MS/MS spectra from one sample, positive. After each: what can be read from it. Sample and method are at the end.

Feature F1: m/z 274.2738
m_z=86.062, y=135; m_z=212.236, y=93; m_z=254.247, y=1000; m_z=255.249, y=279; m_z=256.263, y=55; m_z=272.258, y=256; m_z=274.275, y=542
Candidate ion formulas, none certain: C16H36NO2+ (70% of fragment height). If right, neutral C16H35NO2, [M+H]+. Assuming C16H36NO2+: fragment formulas: 256.263 C16H34NO+, 212.236 C14H30N+. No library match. RT = 5.4 min

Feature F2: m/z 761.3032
m_z=287.137, y=22; m_z=299.139, y=1000, ann=C20H17N3+•; m_z=300.141, y=201; m_z=301.143, y=32; m_z=475.172, y=345; m_z=476.174, y=86; m_z=477.177, y=29; m_z=583.253, y=11
Tentatively Bilirubin glucuronide, C=CC1=C(C)C(=Cc2[nH]c(Cc3[nH]c(C=C4NC(=O)C(C)=C4C=C)c(C)c3CCC(=O)O)c(CCC(=O)OC3OC(C(=O)O)C(O)C(O)C3O)c2C)NC1=O or a related isomer (C39H44N4O12, [M+H]+). Confidence 0.53. RT = 5.5 min.
Chance of each structure for C39H44N4O12 [M+H]+: Bilirubin glucuronide, C=CC1=C(C)C(=Cc2[nH]c(Cc3[nH]c(C=C4NC(=O)C(C)=C4C=C)c(C)c3CCC(=O)O)c(CCC(=O)OC3OC(C(=O)O)C(O)C(O)C3O)c2C)NC1=O (0.23); mono(glucosyluronic acid)bilirubin, C=CC1=C(C)C(=Cc2[nH]c(Cc3[nH]c(C=C4NC(=O)C(C)=C4C=C)c(C)c3CCC(=O)OC3OC(C(=O)O)C(O)C(O)C3O)c(CCC(=O)O)c2C)NC1=O (0.21); C=CC1=C(C)C(=Cc2[nH]c(Cc3[nH]c(C=C4NC(=O)C(C)=C4C=C)c(C)c3CCC(=O)O)c(CCC(=O)OC3C(O)C(O)OC(C(=O)O)C3O)c2C)NC1=O (0.03); C=CC1=C(C)C(=Cc2[nH]c(Cc3[nH]c(C=C4NC(=O)C(C)=C4C=C)c(C)c3CCC(=O)O)c(CCC(=O)OC3C(O)OC(C(=O)O)C(O)C3O)c2C)NC1=O (0.03); something else (0.50)

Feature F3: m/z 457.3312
m_z=149.095, y=1000, ann=C10H13O+; m_z=161.131, y=297, ann=C12H17+; m_z=175.147, y=320, ann=C13H19+; m_z=177.163, y=370, ann=C13H21+; m_z=185.132, y=486; m_z=187.146, y=337; m_z=189.163, y=442, ann=C14H21+; m_z=199.147, y=308, ann=C15H19+; m_z=231.138, y=398; m_z=411.327, y=351
C29H45O4+; most likely C29H44O4 as [M+H]+. No structure assigned. Confidence 0.84. RT = 5.5 min.
Chance of each structure for C29H44O4 [M+H]+: 30-Norhederagenin, C=C1CCC2(C(=O)O)CCC3(C)C(=CCC4C5(C)CCC(O)C(C)(CO)C5CCC43C)C2C1 (0.09); CC(C)=CCCC1=C2C(CC3(C)C2CC(O)C2C4(C)CCC(O)C(C)C4CCC23C)OC1=O (0.04); something else (0.87)

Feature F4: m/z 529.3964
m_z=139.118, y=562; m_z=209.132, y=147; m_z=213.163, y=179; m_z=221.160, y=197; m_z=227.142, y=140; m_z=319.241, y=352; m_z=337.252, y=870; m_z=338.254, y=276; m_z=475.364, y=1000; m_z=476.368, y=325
No confident formula. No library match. RT = 5.5 min

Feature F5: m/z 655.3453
m_z=401.310, y=81; m_z=419.305, y=69; m_z=477.294, y=74, ann=C29H42NaO4+; m_z=479.313, y=1000, ann=C31H43O4+; m_z=480.315, y=284; m_z=481.324, y=135, ann=C29H46NaO4+; m_z=567.346, y=122; m_z=575.333, y=89, ann=C34H48NaO6+ loss of CH4O4; m_z=637.336, y=141; m_z=655.345, y=667, ann=C35H52NaO10+ (precursor)
C35H52NaO10+; most likely C35H52O10 as [M+Na]+. No structure assigned. This scan alone may not settle the call. Confidence 0.75. RT = 5.5 min

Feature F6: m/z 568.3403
m_z=86.096, y=52, ann=C5H12N+; m_z=104.106, y=211, ann=C5H14NO+; m_z=124.999, y=29; m_z=146.978, y=21; m_z=184.073, y=1000, ann=C5H15NO4P+; m_z=185.075, y=50; m_z=385.276, y=22; m_z=507.246, y=72; m_z=550.328, y=46, ann=C30H49NO6P+ loss of H2O; m_z=568.339, y=146, ann=C30H51NO7P+ (precursor)
Probably LPC 22:6, C30H50NO7P, as [M+H]+. Confidence 0.83. RT = 6.3 min

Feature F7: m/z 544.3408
m_z=86.096, y=29; m_z=104.106, y=285, ann=C5H14NO+; m_z=124.999, y=54, ann=C2H6O4P+; m_z=146.984, y=36; m_z=184.073, y=1000, ann=C5H15NO4P+; m_z=185.075, y=80; m_z=483.246, y=85; m_z=484.247, y=68; m_z=526.328, y=34; m_z=544.339, y=175, ann=C28H51NO7P+ (precursor)
Probably LPC 20:4, C28H50NO7P, as [M+H]+. Confidence 0.88. RT = 6.3 min

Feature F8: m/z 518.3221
m_z=86.095, y=62, ann=C5H12N+; m_z=104.106, y=68, ann=C5H14NO+; m_z=146.981, y=1000, ann=C2H5NaO4P+; m_z=184.073, y=318; m_z=257.247, y=59, ann=C16H33O2+; m_z=313.274, y=957; m_z=314.278, y=199; m_z=459.248, y=673; m_z=460.252, y=170; m_z=518.322, y=220, ann=C24H50NNaO7P+ (precursor)
A weak lead: LPC 16:0, C24H50NO7P, [M+Na]+. Confidence 0.70. RT = 6.3 min

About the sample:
Source: Mus musculus
Mass spectrometer: maXis
Preparation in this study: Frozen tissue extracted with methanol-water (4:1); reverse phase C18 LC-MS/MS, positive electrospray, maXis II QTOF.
Medium: protein restricted
Extract: methanol-water (4:1)
Latitude and longitude as deposited: 32.88 N, 117.23 W
Method: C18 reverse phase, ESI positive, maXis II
Sex: female
Material: small intestine
Treatment: gavage of labeled Phe-CA
Study: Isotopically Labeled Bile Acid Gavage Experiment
